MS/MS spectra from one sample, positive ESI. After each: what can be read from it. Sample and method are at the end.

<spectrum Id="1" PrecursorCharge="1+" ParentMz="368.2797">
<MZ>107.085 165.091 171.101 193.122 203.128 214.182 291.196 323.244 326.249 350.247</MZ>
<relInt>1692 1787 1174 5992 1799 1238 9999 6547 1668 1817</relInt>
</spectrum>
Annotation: Ion formula probably C21H38NO4+. Confidence 0.89. Retention time: 652 s.
Fragment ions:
  107.085 = C8H11+
  165.091 = C10H13O2+
  171.101 = C9H15O3+ loss of C12H23NO
  193.122 = C12H17O2+ loss of C9H21NO2
  203.128 = C10H19O4+ loss of C11H19N
  291.196 = C18H27O3+ loss of C3H11NO

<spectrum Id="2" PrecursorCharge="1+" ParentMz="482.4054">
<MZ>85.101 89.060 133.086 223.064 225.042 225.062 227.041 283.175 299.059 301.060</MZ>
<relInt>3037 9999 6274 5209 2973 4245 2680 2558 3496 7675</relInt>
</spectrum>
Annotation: Likely formula C25H52O7 ([M+NH4]+, ion C25H56NO7+). Retention time: 657 s.

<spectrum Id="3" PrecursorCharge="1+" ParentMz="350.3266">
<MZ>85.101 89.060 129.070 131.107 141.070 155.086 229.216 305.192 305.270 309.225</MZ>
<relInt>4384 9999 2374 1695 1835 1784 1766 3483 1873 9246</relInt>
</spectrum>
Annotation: Ion formula probably C19H44NO4+. Retention time: 641 s.

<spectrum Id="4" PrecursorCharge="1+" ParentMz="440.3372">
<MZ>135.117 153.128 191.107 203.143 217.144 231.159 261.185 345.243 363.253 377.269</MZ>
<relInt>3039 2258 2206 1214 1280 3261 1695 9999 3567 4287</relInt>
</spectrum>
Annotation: Likely formula C25H42O5 ([M+NH4]+, ion C25H46NO5+). Confidence 0.84. Retention time: 652 s.
Fragment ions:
  135.117 = C10H15+
  153.128 = C10H17O+
  191.107 = C12H15O2+
  203.143 = C14H19O+
  217.144 = C11H21O4+
  231.159 = C12H23O4+
  345.243 = C22H33O3+ loss of C3H13NO2
  363.253 = C22H35O4+ loss of C3H11NO
  377.269 = C23H37O4+ loss of C2H9NO

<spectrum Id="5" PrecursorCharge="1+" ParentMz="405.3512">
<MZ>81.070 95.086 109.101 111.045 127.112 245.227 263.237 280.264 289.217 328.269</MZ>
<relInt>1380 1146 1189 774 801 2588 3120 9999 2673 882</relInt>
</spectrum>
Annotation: Low-mass fragments fit 127.112 C8H15O+, 111.045 C6H7O2+, 109.101 C8H13+, 95.086 C7H11+, 81.070 C6H9+. No formula scored well. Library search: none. Retention time: 669 s.

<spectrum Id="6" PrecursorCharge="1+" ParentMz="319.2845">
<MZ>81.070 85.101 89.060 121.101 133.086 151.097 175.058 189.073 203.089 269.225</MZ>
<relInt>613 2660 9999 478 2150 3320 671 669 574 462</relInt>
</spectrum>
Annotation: [M+H]+ of C18H38O4; probably Triethylene Glycol Monododecyl Ether, CCCCCCCCCCCCOCCOCCOCCO or a near isomer. Class: Organooxygen compounds. Confidence 0.76. Retention time: 661 s.
Fragment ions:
  81.070 = C6H9+
  85.101 = C6H13+
  121.101 = C9H13+ loss of C9H26O4
  151.097 = C6H15O4+ loss of C12H24
Candidates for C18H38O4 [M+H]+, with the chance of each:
  Triethylene Glycol Monododecyl Ether, CCCCCCCCCCCCOCCOCCOCCO, p=0.76
  not listed, p=0.24

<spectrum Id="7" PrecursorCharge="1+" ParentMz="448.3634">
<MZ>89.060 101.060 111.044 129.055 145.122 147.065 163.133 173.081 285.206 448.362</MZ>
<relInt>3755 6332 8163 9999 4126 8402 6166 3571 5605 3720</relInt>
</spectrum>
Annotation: [M+NH4]+ of C24H46O6; a weak lead is 2-[2-(2-octanoyloxyethoxy)ethoxy]ethyl decanoate, CCCCCCCCCC(=O)OCCOCCOCCOC(=O)CCCCCCC or something close to it. Confidence 0.50. Retention time: 669 s.
Fragment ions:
  101.060 = C5H9O2+
  111.044 = C6H7O2+
  129.055 = C6H9O3+
  145.122 = C8H17O2+
  147.065 = C6H11O4+
  163.133 = C8H19O3+
  173.081 = C8H13O4+
  448.362 = precursor

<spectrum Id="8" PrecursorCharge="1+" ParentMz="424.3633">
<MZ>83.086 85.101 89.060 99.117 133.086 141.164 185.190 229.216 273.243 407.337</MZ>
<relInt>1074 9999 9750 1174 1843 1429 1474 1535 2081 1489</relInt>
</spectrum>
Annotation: [M+NH4]+ of C22H46O6; probably Laureth-5, CCCCCCCCCCCCOCCOCCOCCOCCOCCO or a near isomer. Confidence 0.71. Retention time: 652 s.
Fragment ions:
  83.086 = C6H11+
  85.101 = C6H13+
  99.117 = C7H15+
  141.164 = C10H21+
  185.190 = C12H25O+
  229.216 = C14H29O2+ loss of C8H21NO4
  407.337 = C22H47O6+ loss of NH3

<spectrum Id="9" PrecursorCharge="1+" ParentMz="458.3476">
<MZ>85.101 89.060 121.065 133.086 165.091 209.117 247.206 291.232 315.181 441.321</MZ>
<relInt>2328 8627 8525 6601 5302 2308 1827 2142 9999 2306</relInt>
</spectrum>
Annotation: [M+NH4]+ of C25H44O6; a weak lead is CCCCCCCCCc1ccc(OCCOCCOCCOCCOCCO)cc1 or something close to it. Class: Benzene and substituted derivatives. Confidence 0.51. Retention time: 647 s.
Fragment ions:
  85.101 = C6H13+
  121.065 = C8H9O+
  165.091 = C10H13O2+
  209.117 = C12H17O3+
  247.206 = C17H27O+
  315.181 = C16H27O6+ loss of C9H21N
  441.321 = C25H45O6+ loss of NH3
Candidates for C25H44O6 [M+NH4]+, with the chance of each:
  CCCCCCC(C)(C)c1ccc(OCCOCCOCCOCCOCCO)cc1, p=0.28
  CCCCCCCCCc1ccc(OCCOCCOCCOCCOCCO)cc1, p=0.14
  not listed, p=0.58

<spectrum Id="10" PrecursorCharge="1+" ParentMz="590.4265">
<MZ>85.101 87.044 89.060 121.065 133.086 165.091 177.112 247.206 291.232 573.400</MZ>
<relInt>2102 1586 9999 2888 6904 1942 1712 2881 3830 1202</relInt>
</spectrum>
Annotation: [M+NH4]+ of C31H56O9; a weak lead is CCCCCCCCCc1ccc(OCCOCCOCCOCCOCCOCCOCCOCCO)cc1 or something close to it. Confidence 0.52. Retention time: 645 s.
Fragment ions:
  85.101 = C6H13+
  87.044 = C4H7O2+
  121.065 = C8H9O+
  165.091 = C10H13O2+
  247.206 = C17H27O+
  291.232 = C19H31O2+
  573.400 = C31H57O9+ loss of NH3
Candidates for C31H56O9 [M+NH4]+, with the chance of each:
  CCCCCCCCCc1ccc(OCCOCCOCCOCCOCCOCCOCCOCCO)cc1, p=0.30
  CCCCCCC(C)(C)c1ccc(OCCOCCOCCOCCOCCOCCOCCOCCO)cc1, p=0.20
  not listed, p=0.50

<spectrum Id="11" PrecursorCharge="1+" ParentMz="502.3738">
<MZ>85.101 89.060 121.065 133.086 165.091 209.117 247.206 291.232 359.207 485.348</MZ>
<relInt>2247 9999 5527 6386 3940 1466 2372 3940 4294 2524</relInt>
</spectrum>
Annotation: [M+NH4]+ of C27H48O7; a weak lead is CCCCCCCCCc1ccc(OCCOCCOCCOCCOCCOCCO)cc1 or something close to it. Class: Benzene and substituted derivatives. Confidence 0.51. Retention time: 647 s.
Fragment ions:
  85.101 = C6H13+
  121.065 = C8H9O+
  165.091 = C10H13O2+
  209.117 = C12H17O3+
  247.206 = C17H27O+
  359.207 = C18H31O7+ loss of C9H21N
  485.348 = C27H49O7+ loss of NH3
Candidates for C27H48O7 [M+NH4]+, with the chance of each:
  CCCCCCC(C)(C)c1ccc(OCCOCCOCCOCCOCCOCCO)cc1, p=0.21
  CCCCCCCCCc1ccc(OCCOCCOCCOCCOCCOCCO)cc1, p=0.14
  not listed, p=0.65

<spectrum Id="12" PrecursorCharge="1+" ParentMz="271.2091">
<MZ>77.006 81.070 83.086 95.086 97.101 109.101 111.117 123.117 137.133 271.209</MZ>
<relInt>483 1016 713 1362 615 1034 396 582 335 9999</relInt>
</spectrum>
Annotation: Likely formula C16H30OS ([M+H]+, ion C16H31OS+). Confidence 0.88. Retention time: 641 s.
Fragment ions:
  77.006 = C2H5OS+ loss of C14H26
  81.070 = C6H9+ loss of C10H22OS
  83.086 = C6H11+ loss of C10H20OS
  95.086 = C7H11+ loss of C9H20OS
  97.101 = C7H13+ loss of C9H18OS
  109.101 = C8H13+ loss of C8H18OS
  111.117 = C8H15+ loss of C8H16OS
  123.117 = C9H15+ loss of C7H16OS
  137.133 = C10H17+ loss of C6H14OS
  271.209 = precursor

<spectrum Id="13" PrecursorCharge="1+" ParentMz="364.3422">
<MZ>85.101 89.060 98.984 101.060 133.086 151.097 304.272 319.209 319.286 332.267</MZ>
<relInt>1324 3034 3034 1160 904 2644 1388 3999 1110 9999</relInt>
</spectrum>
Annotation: Likely formula C20H42O4 ([M+NH4]+, ion C20H46NO4+). Retention time: 646 s.

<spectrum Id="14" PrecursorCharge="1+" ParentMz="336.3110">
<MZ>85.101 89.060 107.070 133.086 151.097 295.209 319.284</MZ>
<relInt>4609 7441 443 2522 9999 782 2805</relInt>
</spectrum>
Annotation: [M+NH4]+ of C18H38O4; probably Triethylene Glycol Monododecyl Ether, CCCCCCCCCCCCOCCOCCOCCO or a near isomer. Class: Organooxygen compounds. Confidence 0.72. Retention time: 644 s.
Fragment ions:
  85.101 = C6H13+
  107.070 = C4H11O3+
  151.097 = C6H15O4+ loss of C12H27N
  319.284 = C18H39O4+ loss of NH3
Candidates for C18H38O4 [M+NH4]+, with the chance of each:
  Triethylene Glycol Monododecyl Ether, CCCCCCCCCCCCOCCOCCOCCO, p=0.72
  2-[2-[2-(10-methylundecoxy)ethoxy]ethoxy]ethanol, CC(C)CCCCCCCCCOCCOCCOCCO, p=0.06
  2-[2-[2-(3-methylundecoxy)ethoxy]ethoxy]ethanol, CCCCCCCCC(C)CCOCCOCCOCCO, p=0.05
  2-[2-[2-(9-methylundecoxy)ethoxy]ethoxy]ethanol, CCC(C)CCCCCCCCOCCOCCOCCO, p=0.04
  2-[2-[2-(5-methylundecoxy)ethoxy]ethoxy]ethanol, CCCCCCC(C)CCCCOCCOCCOCCO, p=0.03
  not listed, p=0.10

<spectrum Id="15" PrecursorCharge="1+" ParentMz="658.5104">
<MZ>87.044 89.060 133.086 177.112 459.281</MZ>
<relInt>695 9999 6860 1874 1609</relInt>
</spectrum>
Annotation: Likely formula C33H68O11 ([M+NH4]+, ion C33H72NO11+). Class: Organooxygen compounds. Confidence 0.78. Retention time: 665 s.
Fragment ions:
  87.044 = C4H7O2+
  89.060 = C4H9O2+
  133.086 = C6H13O3+
  177.112 = C8H17O4+
  459.281 = C20H43O11+ loss of C13H29N
Candidates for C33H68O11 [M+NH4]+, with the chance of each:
  C13-Alcohol-10-ethoxylate, CCCCCCCCCCCCCOCCOCCOCCOCCOCCOCCOCCOCCOCCOCCO, p=0.23
  CCCCCCCCCCCC(C)OCCOCCOCCOCCOCCOCCOCCOCCOCCOCCO, p=0.20
  CC(C)CCCCCCCCCCOCCOCCOCCOCCOCCOCCOCCOCCOCCOCCO, p=0.05
  not listed, p=0.52

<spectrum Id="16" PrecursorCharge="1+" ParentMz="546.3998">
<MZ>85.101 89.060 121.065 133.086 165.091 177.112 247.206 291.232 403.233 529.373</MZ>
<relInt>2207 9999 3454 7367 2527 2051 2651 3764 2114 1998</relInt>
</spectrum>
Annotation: [M+NH4]+ of C29H52O8; a weak lead is CCCCCCCCCc1ccc(OCCOCCOCCOCCOCCOCCOCCO)cc1 or something close to it. Class: Benzene and substituted derivatives. Confidence 0.52. Retention time: 646 s.
Fragment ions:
  85.101 = C6H13+
  121.065 = C8H9O+
  165.091 = C10H13O2+
  247.206 = C17H27O+
  291.232 = C19H31O2+
  403.233 = C20H35O8+ loss of C9H21N
  529.373 = C29H53O8+ loss of NH3
Candidates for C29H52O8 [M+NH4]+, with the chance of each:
  CCCCCCCCCc1ccc(OCCOCCOCCOCCOCCOCCOCCO)cc1, p=0.22
  CCCCCCC(C)(C)c1ccc(OCCOCCOCCOCCOCCOCCOCCO)cc1, p=0.18
  not listed, p=0.60

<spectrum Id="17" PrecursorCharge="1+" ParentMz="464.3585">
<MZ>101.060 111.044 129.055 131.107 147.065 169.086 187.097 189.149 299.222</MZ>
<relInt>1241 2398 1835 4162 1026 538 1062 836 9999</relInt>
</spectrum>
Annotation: Likely formula C24H46O7 ([M+NH4]+, ion C24H50NO7+). This scan alone may not settle the call. Confidence 0.84. Retention time: 668 s.
Fragment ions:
  101.060 = C5H9O2+
  111.044 = C6H7O2+
  129.055 = C6H9O3+
  131.107 = C7H15O2+
  147.065 = C6H11O4+
  169.086 = C9H13O3+
  187.097 = C9H15O4+
  189.149 = C10H21O3+

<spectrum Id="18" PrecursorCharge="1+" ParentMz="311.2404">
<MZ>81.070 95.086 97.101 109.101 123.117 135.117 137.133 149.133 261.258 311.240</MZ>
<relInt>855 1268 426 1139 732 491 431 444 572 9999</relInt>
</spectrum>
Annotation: Low-mass fragments fit 149.133 C11H17+, 137.133 C10H17+, 135.117 C10H15+, 123.117 C9H15+, 109.101 C8H13+, 97.101 C7H13+, 95.086 C7H11+, 81.070 C6H9+. Tentative formulas, best first: C19H35OS+ (score 0.46, explains 100%). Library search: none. Retention time: 666 s.

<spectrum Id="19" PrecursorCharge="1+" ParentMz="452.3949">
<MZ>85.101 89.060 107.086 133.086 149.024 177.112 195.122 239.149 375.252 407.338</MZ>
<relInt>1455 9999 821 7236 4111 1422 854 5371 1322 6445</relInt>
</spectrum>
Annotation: [M+NH4]+ of C24H50O6; a weak lead is CCCCCCCCCCCCCCOCCOCCOCCOCCOCCO or something close to it. Class: Organooxygen compounds. Confidence 0.66. Retention time: 660 s.
Fragment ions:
  85.101 = C6H13+
  107.086 = C8H11+
  195.122 = C8H19O5+
  239.149 = C10H23O6+
Candidates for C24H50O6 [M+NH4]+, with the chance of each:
  CCCCCCCCCCCCCCOCCOCCOCCOCCOCCO, p=0.66
  not listed, p=0.34

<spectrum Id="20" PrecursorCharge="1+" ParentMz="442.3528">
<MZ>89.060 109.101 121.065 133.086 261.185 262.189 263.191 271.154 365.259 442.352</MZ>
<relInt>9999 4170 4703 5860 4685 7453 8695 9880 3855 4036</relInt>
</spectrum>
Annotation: Likely formula C25H44O5 ([M+NH4]+, ion C25H48NO5+). Confidence 0.78. Retention time: 649 s.
Fragment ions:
  109.101 = C8H13+
  121.065 = C8H9O+
  271.154 = C14H23O5+ loss of C11H25N
  442.352 = precursor

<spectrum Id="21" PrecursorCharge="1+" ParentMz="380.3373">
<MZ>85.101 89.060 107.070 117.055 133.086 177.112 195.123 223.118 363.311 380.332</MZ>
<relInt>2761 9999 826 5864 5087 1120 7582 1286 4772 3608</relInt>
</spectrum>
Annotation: [M+NH4]+ of C20H42O5; a weak lead is 3,6,9,12-Tetraoxatetracosan-1-ol, CCCCCCCCCCCCOCCOCCOCCOCCO or something close to it. Class: Organooxygen compounds. Confidence 0.69. Retention time: 651 s.
Fragment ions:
  85.101 = C6H13+
  107.070 = C4H11O3+
  117.055 = C5H9O3+
  195.123 = C8H19O5+ loss of C12H27N
  363.311 = C20H43O5+ loss of NH3
Candidates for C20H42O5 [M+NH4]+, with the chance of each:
  3,6,9,12-Tetraoxatetracosan-1-ol, CCCCCCCCCCCCOCCOCCOCCOCCO, p=0.69
  2-[2-[2-[2-(3-methylundecoxy)ethoxy]ethoxy]ethoxy]ethanol, CCCCCCCCC(C)CCOCCOCCOCCOCCO, p=0.03
  not listed, p=0.28

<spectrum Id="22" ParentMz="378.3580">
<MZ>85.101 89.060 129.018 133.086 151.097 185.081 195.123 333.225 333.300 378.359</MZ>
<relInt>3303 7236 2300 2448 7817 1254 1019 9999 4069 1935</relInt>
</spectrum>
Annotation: Ion formula probably C21H48NO4+. Confidence 0.89. Retention time: 656 s.
Fragment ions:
  85.101 = C6H13+
  151.097 = C6H15O4+
  333.300 = C19H41O4+ loss of C2H7N
  378.359 = precursor

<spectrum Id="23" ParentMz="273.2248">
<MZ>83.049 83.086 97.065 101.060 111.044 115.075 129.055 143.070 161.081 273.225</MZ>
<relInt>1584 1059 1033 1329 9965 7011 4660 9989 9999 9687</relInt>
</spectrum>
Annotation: Ion formula C16H33OS+; adduct and structure open. This scan alone may not settle the call. Much of the strong signal is not assigned to this ion. Retention time: 653 s.

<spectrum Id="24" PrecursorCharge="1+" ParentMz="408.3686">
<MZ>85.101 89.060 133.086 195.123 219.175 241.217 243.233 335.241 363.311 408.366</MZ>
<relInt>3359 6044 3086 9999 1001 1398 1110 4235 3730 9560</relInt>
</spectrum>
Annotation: Neutral losses: C2H7N to 363.311. Low-mass fragments fit 133.086 C6H13O3+, 89.060 C4H9O2+, 85.101 C6H13+. No formula scored well. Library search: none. Retention time: 657 s.

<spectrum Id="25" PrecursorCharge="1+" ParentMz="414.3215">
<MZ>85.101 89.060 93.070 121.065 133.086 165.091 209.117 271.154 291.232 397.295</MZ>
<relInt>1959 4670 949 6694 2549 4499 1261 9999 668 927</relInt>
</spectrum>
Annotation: Likely formula C23H40O5 ([M+NH4]+, ion C23H44NO5+). Confidence 1.00. Retention time: 649 s.
Fragment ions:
  85.101 = C6H13+
  93.070 = C7H9+
  121.065 = C8H9O+
  165.091 = C10H13O2+
  209.117 = C12H17O3+
  271.154 = C14H23O5+ loss of C9H21N
  397.295 = C23H41O5+ loss of NH3
Candidates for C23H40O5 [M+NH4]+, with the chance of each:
  CCCCCCC(C)(C)c1ccc(OCCOCCOCCOCCO)cc1, p=0.30
  not listed, p=0.70

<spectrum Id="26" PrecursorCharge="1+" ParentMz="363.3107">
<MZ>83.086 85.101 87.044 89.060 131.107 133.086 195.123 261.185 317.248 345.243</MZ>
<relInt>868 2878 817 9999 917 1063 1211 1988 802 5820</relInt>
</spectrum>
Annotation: [M+H]+ of C20H42O5; probably 3,6,9,12-Tetraoxatetracosan-1-ol, CCCCCCCCCCCCOCCOCCOCCOCCO or a near isomer. Confidence 0.71. Retention time: 654 s.
Fragment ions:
  83.086 = C6H11+
  85.101 = C6H13+
  87.044 = C4H7O2+
  131.107 = C7H15O2+
  195.123 = C8H19O5+ loss of C12H24
Candidates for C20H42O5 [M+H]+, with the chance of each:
  3,6,9,12-Tetraoxatetracosan-1-ol, CCCCCCCCCCCCOCCOCCOCCOCCO, p=0.40
  not listed, p=0.60

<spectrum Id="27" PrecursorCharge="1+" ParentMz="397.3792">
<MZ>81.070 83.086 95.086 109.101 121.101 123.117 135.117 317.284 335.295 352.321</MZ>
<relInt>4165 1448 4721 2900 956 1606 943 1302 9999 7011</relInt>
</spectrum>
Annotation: Neutral losses: C2H7N to 352.321. Low-mass fragments fit 135.117 C10H15+, 123.117 C9H15+, 121.101 C9H13+, 109.101 C8H13+, 95.086 C7H11+, 83.086 C6H11+, 81.070 C6H9+. Tentative formulas, best first: C24H49N2O2+ (score 0.15, explains 74%). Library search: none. Retention time: 664 s.

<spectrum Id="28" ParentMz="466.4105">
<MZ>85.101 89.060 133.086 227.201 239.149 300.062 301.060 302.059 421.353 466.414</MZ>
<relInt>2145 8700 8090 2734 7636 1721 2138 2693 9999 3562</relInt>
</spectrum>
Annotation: [M+NH4]+ of C25H52O6; a weak lead is CCCCCCCCCCCCCCCOCCOCCOCCOCCOCCO or something close to it. Class: Organooxygen compounds. Confidence 0.52. Retention time: 658 s.
Fragment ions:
  85.101 = C6H13+
  227.201 = C14H27O2+
  239.149 = C10H23O6+
  421.353 = C23H49O6+ loss of C2H7N
  466.414 = precursor
Candidates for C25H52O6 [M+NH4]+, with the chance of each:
  CCCCCCCCCCCCCCCOCCOCCOCCOCCOCCO, p=0.27
  not listed, p=0.73

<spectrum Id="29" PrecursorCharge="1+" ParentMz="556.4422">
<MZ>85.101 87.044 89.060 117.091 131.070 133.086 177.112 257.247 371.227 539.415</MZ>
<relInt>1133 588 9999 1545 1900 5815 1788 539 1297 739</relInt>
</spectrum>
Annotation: [M+NH4]+ of C28H58O9; a weak lead is Octaethylene glycol monododecyl ether, CCCCCCCCCCCCOCCOCCOCCOCCOCCOCCOCCOCCO or something close to it. Class: Organooxygen compounds. Confidence 0.57. Retention time: 658 s.
Fragment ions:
  85.101 = C6H13+
  87.044 = C4H7O2+
  89.060 = C4H9O2+
  117.091 = C6H13O2+
  131.070 = C6H11O3+
  133.086 = C6H13O3+
  177.112 = C8H17O4+
  257.247 = C16H33O2+
  371.227 = C16H35O9+ loss of C12H27N
  539.415 = C28H59O9+ loss of NH3
Candidates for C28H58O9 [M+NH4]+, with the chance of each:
  Octaethylene glycol monododecyl ether, CCCCCCCCCCCCOCCOCCOCCOCCOCCOCCOCCOCCO, p=0.57
  not listed, p=0.43

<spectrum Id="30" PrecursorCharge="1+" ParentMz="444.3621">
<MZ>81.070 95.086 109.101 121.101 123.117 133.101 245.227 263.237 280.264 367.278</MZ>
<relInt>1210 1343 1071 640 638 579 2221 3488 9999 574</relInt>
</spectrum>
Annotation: Low-mass fragments fit 133.101 C10H13+, 123.117 C9H15+, 121.101 C9H13+, 109.101 C8H13+, 95.086 C7H11+, 81.070 C6H9+. No formula scored well. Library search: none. Retention time: 642 s.

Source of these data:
Source given for the study: environmental samples
Mass spectrometer: Q Exactive
Study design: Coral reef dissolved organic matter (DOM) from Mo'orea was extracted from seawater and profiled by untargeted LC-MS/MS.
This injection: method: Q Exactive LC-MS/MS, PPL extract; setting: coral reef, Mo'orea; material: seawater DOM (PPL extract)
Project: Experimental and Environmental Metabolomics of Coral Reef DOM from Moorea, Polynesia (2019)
